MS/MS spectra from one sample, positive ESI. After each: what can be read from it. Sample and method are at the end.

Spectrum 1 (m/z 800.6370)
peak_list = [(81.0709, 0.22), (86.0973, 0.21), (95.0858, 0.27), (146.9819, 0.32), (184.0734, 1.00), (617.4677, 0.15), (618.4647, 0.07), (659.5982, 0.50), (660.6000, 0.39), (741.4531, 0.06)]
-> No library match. Formula: undetermined. Retention time: 311 s.

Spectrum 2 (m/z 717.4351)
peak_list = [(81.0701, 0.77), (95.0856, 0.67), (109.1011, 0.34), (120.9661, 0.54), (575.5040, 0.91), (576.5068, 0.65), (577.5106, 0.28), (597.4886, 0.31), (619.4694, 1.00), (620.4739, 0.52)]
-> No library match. Formula: undetermined. Retention time: 328 s.

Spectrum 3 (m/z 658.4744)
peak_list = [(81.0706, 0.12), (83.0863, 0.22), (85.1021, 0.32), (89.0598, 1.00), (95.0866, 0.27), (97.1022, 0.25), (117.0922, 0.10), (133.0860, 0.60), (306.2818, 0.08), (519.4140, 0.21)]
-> Ion formula C32H68NO12+; adduct and structure open. This scan alone may not settle the call. Estimated probability 0.96. Retention time: 329 s.
Annotated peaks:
- 81.0706 C6H9+
- 83.0863 C6H11+
- 85.1021 C6H13+
- 89.0598 C4H9O2+
- 133.0860 C6H13O3+

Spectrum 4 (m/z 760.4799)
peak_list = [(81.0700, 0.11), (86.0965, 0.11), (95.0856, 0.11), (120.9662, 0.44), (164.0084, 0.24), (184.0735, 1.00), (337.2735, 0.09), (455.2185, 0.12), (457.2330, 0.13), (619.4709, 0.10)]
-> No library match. Formula: undetermined. Retention time: 334 s.

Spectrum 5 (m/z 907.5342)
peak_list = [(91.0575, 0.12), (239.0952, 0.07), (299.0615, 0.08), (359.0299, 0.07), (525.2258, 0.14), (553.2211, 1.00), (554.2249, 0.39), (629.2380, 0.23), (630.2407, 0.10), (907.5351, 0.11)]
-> Ion formula probably C55H72N4NaO6+. Estimated probability 0.51. Retention time: 343 s.
Possible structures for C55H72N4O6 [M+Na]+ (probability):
- Pheophytin-b, C=Cc1c(C)c2cc3nc(c4c5[nH]c(cc6nc(cc1[nH]2)C(C=O)=C6CC)c(C)c5C(=O)C4C(=O)OC)C(CCC(=O)OCC=C(C)CCCC(C)CCCC(C)CCCC(C)C)C3C: 0.12
- something else: 0.88

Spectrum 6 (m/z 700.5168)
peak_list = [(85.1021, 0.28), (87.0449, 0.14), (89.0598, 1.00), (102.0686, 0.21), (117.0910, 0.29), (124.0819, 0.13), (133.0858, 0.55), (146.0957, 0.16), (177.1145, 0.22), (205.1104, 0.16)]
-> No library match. Formula: undetermined. Retention time: 346 s.

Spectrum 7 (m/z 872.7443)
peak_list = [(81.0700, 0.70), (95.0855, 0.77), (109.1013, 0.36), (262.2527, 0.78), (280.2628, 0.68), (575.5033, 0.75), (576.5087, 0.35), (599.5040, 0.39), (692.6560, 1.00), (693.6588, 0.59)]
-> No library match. Formula: undetermined. Retention time: 350 s.

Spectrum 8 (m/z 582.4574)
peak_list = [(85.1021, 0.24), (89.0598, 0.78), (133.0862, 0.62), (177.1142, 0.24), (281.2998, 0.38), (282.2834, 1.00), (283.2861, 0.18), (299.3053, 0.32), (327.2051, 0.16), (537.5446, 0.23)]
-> Ion formula probably C30H64NO9+. Retention time: 354 s.

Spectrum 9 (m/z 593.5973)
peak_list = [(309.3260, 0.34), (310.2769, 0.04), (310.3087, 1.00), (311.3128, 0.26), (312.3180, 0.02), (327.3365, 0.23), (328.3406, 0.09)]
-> Ion formula probably C38H77N2O2+. The call may need more than this one scan. Retention time: 356 s.

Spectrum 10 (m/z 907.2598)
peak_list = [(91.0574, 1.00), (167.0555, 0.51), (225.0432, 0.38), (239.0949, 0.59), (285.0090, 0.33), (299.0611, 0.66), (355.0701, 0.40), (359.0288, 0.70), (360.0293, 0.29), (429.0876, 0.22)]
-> Likely siloxane background ion. Estimated probability 0.95. Retention time: 357 s.

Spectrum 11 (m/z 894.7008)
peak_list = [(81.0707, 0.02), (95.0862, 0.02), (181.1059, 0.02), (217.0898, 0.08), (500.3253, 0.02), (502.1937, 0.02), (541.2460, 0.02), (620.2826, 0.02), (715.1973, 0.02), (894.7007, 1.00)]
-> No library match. Formula: undetermined. Retention time: 359 s.

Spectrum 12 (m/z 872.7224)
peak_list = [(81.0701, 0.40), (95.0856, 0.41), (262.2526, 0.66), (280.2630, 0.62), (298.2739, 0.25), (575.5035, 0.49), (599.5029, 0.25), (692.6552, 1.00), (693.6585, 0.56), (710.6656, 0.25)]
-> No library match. Formula: undetermined. Losses from the precursor: C6H12O6 to 692.6552. Retention time: 360 s.

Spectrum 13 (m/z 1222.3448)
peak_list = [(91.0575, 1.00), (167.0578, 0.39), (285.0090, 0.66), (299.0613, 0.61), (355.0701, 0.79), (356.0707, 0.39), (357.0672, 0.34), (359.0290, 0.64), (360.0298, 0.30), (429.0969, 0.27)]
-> Likely siloxane background ion. Estimated probability 0.95. Retention time: 363 s.

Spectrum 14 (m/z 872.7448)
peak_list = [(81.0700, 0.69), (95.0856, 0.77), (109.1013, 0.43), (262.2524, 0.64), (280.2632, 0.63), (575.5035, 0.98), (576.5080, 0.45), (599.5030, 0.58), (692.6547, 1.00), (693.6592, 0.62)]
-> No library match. Formula: undetermined. Retention time: 378 s.

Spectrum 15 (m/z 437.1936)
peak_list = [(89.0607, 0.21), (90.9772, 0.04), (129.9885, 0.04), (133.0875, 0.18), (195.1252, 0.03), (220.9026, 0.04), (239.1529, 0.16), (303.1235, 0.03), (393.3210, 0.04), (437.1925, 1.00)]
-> Ion formula probably C24H30NaO6+. The call may need more than this one scan. Retention time: 388 s.

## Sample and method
Organism or sample type: Zea mays with Bacillus subtilis
Instrument: Q-Exactive
Preparation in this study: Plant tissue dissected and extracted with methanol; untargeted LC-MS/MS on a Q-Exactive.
Treatment: Bacillus subtilis inoculation
Material: corn plant tissue
Extract: methanol
Study: Corn-Bacillus Interaction V
Repository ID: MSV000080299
